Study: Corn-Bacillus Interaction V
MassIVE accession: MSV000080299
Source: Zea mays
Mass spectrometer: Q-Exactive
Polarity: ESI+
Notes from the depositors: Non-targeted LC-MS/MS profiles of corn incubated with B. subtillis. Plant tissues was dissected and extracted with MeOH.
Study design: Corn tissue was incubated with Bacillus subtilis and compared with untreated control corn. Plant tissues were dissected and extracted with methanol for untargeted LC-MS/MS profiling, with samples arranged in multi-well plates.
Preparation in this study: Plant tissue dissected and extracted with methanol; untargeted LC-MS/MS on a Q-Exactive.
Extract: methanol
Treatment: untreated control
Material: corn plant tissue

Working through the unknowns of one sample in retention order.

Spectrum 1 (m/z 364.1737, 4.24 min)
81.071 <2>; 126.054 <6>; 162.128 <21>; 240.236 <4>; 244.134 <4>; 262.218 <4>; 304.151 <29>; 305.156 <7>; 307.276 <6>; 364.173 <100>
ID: Tentative composition C17H27NNaO6+. Confidence 0.71.
Peak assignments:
- 81.071 = C6H9+
- 162.128 = C11H16N+
- 244.134 = C15H18NO2+
- 304.151 = C15H23NNaO4+ (loss of C2H4O2)
- 364.173 = C17H27NNaO6+ precursor

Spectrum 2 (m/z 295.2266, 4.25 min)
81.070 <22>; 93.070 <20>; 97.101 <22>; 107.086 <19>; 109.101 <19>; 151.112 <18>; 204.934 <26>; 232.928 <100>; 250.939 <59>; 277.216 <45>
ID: Tentative composition C18H31O3+. Confidence 0.56.
Peak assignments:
- 81.070 = C6H9+
- 93.070 = C7H9+
- 97.101 = C7H13+
- 107.086 = C8H11+
- 109.101 = C8H13+
- 151.112 = C10H15O+
- 277.216 = C18H29O2+ (loss of H2O)

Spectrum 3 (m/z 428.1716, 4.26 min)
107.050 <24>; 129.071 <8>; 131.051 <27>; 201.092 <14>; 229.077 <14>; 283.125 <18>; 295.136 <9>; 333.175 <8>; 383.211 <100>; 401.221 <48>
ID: No formula scored well. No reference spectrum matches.

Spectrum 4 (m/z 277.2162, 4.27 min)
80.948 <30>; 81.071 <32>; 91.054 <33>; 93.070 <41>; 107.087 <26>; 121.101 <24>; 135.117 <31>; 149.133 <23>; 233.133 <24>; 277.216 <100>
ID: By mass alone: 149.133 C11H17+, 135.117 C10H15+, 121.101 C9H13+, 93.070 C7H9+, 91.054 C7H7+, 81.071 C6H9+. No formula scored well. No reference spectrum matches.

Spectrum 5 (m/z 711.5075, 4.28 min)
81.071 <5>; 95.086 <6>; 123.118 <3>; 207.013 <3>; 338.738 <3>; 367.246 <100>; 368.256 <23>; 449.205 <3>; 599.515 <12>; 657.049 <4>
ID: By mass alone: 95.086 C7H11+, 81.071 C6H9+. Candidate ion formulas, none certain: C37H77O8P2+, score 0.25. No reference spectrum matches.

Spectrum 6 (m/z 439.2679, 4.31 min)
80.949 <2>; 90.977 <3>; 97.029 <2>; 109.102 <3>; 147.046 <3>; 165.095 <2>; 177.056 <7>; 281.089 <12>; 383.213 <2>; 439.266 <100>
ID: By mass alone: 109.102 C8H13+. No formula scored well. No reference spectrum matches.

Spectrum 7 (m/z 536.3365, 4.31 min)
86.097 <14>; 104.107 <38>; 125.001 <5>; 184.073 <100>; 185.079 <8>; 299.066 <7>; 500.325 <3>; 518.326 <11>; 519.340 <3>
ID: Tentatively the lipid LPC 18:2;O (C26H50NO8P, [M+H]+). Confidence 0.94.
Peak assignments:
- 86.097 = C5H12N+
- 104.107 = C5H14NO+
- 125.001 = C2H6O4P+
- 184.073 = C5H15NO4P+
- 518.326 = C26H49NO7P+ (loss of H2O)

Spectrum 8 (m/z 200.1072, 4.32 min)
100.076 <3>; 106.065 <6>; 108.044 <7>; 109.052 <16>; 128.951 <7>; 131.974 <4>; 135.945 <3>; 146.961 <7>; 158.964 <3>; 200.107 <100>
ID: Likely formula C13H13NO ([M+H]+, ion C13H14NO+). This scan alone may not settle the call. Confidence 0.87.
Peak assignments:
- 100.076 = C5H10NO+
- 106.065 = C7H8N+ (loss of C6H6O)
- 108.044 = C6H6NO+ (loss of C7H8)
- 109.052 = C6H7NO+•
- 200.107 = C13H14NO+ precursor
